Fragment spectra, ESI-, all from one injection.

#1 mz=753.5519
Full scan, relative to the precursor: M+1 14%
large [33-100%]: 303.2330 [C20H31O2-],304.2364,305.2403. medium [8-33%]: 306.2451,465.3182,466.3218,724.1473,753.5485 [C40H79N2NaO7P- precursor]. small [0-8%]: 136.9623,594.3729.
Call: A weak lead: PE-Cer 38:1;O3, C40H81N2O7P, [M+Na-2H]-. Another ion of the same compound would help confirm this. tR 14.7 min. Energy setting: 30.

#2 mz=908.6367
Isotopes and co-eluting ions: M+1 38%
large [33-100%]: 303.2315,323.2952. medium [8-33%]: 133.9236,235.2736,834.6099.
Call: C51H91NO10P-; most likely C49H88NO8P as [M+CH3COO]-. No structure assigned. tR 14.6 min. Energy setting: 30.

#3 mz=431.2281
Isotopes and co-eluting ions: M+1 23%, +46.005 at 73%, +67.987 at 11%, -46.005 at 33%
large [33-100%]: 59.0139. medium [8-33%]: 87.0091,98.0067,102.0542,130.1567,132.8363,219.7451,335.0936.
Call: The ion is C21H35O9-. This scan alone may not settle the call. tR 14.7 min. Energy setting: 30.

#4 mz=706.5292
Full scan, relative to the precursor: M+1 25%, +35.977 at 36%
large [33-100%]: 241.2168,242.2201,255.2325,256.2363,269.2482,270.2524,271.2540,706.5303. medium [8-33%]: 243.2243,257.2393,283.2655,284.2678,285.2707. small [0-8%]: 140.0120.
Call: Ion formula probably C38H75NO8P-. The selected precursor is its M+2 isotope peak. tR 14.6 min. Energy setting: 30.

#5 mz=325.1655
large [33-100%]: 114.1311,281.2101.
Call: Ion formula probably C17H25O6-. This scan alone may not settle the call. The spectrum may be mixed. tR 14.6 min. Energy setting: 30.

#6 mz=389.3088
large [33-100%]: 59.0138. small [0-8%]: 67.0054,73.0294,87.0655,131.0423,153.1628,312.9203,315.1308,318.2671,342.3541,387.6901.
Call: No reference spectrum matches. Formula candidates: C22H45O3S- 0.37. The spectrum may be mixed. tR 14.6 min. Energy setting: 30.

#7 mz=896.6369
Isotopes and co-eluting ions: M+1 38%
large [33-100%]: 305.2490 [C20H33O2-],309.2789 [C20H37O2-]. medium [8-33%]: 137.0690,256.2911,281.2488 [C18H33O2-],824.9474.
Call: C50H91NO10P-; most likely C48H88NO8P as [M+CH3COO]-. No structure assigned. This scan alone may not settle the call. tR 14.6 min. Energy setting: 30.

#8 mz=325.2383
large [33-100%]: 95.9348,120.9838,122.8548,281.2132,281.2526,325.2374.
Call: Ion formula probably C19H33O4-. This scan alone may not settle the call. The spectrum may be mixed. tR 14.7 min. Energy setting: 30.

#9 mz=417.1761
large [33-100%]: 59.0138 [C2H3O2-]. medium [8-33%]: 80.2999,87.0087 [C3H3O3-],161.2589,294.8662.
Call: The ion is C19H29O10-. The spectrum may be mixed. tR 14.7 min. Energy setting: 30.

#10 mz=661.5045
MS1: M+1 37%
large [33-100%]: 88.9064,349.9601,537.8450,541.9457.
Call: Reads as inorganic or metal-containing ion. tR 14.5 min. Energy setting: 30.

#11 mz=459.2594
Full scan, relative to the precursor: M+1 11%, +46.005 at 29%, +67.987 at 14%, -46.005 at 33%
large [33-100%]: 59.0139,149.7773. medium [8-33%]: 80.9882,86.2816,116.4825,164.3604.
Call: The ion is C23H39O9-. This scan alone may not settle the call. Much of the strong signal is not assigned to this ion. tR 14.7 min. Energy setting: 30.

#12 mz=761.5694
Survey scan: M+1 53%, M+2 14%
large [33-100%]: 281.2481 [C18H33O2-],761.5745 [C42H82O9P- precursor]. medium [8-33%]: 282.2523,301.2166 [C20H29O2-]. small [0-8%]: 253.2663,281.2843 [C19H37O-],359.9460,475.3199 [C25H48O6P-].
Call: Ion formula probably C42H82O9P-. tR 14.7 min. Energy setting: 30.

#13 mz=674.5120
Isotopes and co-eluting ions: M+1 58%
large [33-100%]: 241.2173 [C15H29O2-]. medium [8-33%]: 227.2013 [C14H27O2-],674.5161 [C37H73NO7P- precursor]. small [0-8%]: 241.1852,241.2498,242.2211,450.2994 [C22H45NO6P-].
Call: C37H73NO7P-; most likely C37H74NO7P as [M-H]-. No structure assigned. tR 14.6 min. Energy setting: 30.

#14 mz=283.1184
large [33-100%]: 59.0138 [C2H3O2-],73.0815,283.1178 [C14H19O6- precursor].
Call: Ion formula probably C14H19O6-. This scan alone may not settle the call. The spectrum may be mixed. tR 14.6 min. Energy setting: 30.

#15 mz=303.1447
large [33-100%]: 59.0138 [C2H3O2-]. medium [8-33%]: 73.0293 [C3H5O2-],87.0090 [C3H3O3-],103.0842,204.7888.
Call: Ion formula probably C14H23O7-. The spectrum may be mixed. tR 14.5 min. Energy setting: 30.

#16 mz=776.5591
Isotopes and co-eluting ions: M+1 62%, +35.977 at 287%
large [33-100%]: 303.2329 [C20H31O2-]. medium [8-33%]: 259.5836,490.3280. small [0-8%]: 95.5943,141.8344,175.3515,191.2693,391.5172.
Call: Probably PE O-40:6, C45H80NO7P, as [M-H]-. tR 14.7 min. Energy setting: 30.

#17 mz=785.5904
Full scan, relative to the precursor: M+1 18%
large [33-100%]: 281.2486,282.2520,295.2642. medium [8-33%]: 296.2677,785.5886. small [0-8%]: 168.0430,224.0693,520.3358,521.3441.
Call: Probably PC 36:2, C44H84NO8P, as [M-H]-. The selected precursor is its M+1 isotope peak. tR 14.8 min. Energy setting: 30.

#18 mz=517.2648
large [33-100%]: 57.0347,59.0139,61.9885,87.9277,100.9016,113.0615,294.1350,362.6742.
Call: Ion formula probably C25H41O11-. Another ion of the same compound would help confirm this. Much of the strong signal is not assigned to this ion. The spectrum may be mixed. tR 14.5 min. Energy setting: 30.

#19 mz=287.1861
large [33-100%]: 59.0138 [C2H3O2-]. medium [8-33%]: 203.9734,227.9723. small [0-8%]: 99.0449,113.0612,163.7983,185.9631,247.9843.
Call: Ion formula probably C15H27O5-. Another ion of the same compound would help confirm this. The spectrum may be mixed. tR 14.7 min. Energy setting: 30.

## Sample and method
Source: Caenorhabditis elegans
MS platform: Thermo Orbitrap ID-X Tribrid
Preparation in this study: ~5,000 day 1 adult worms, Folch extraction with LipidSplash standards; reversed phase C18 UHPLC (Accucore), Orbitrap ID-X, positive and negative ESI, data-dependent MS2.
Sample: material: whole worms (day 1 adults); method: negative mode lipidomics, C18; time: day 1 adult; genotype: wild type; medium: NGM plates with OP50, 51 mM NaCl
Project: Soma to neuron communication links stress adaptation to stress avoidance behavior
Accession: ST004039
